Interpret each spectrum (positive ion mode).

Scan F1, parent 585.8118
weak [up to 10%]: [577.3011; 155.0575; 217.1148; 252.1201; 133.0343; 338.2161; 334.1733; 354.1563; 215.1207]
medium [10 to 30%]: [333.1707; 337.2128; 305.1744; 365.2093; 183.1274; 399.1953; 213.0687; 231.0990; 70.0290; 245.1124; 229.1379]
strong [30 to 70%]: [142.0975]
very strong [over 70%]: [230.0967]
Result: Small ions: 142.0975 C6H12N3O+, 70.0290 C3H4NO+. Retention time: 3.3 min.

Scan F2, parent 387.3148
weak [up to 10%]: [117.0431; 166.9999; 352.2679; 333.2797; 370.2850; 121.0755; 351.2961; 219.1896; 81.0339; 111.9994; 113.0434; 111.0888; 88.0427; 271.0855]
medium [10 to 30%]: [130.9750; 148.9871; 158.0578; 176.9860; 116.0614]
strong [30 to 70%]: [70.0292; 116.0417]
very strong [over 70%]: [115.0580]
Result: Small ions: 121.0755 C7H9N2+, 70.0292 C3H4NO+. Retention time: 4.5 min.

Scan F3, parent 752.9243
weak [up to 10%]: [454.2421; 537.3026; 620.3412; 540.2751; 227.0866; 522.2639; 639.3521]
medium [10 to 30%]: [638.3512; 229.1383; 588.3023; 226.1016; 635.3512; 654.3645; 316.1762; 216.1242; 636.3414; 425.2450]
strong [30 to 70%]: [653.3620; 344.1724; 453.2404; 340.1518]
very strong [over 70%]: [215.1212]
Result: No annotation. Retention time: 3.2 min.

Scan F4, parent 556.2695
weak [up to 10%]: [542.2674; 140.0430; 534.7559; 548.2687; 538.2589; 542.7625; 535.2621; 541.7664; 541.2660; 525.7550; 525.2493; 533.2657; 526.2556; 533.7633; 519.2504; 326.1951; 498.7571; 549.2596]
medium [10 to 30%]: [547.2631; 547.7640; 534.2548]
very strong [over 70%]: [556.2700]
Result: Losses from the precursor: H2O to 538.2589. Retention time: 4.5 min.

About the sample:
Species: Staphylococcus sp.
Instrument: impact HD
Study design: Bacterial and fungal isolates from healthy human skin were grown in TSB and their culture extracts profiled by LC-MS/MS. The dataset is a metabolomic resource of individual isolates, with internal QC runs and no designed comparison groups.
Extract: SPE HLB, 100% MeOH elution
Setting: human skin isolate
Medium: TSB
Material: culture extract of skin isolate
Data set: Human Skin Microbiome Isolates
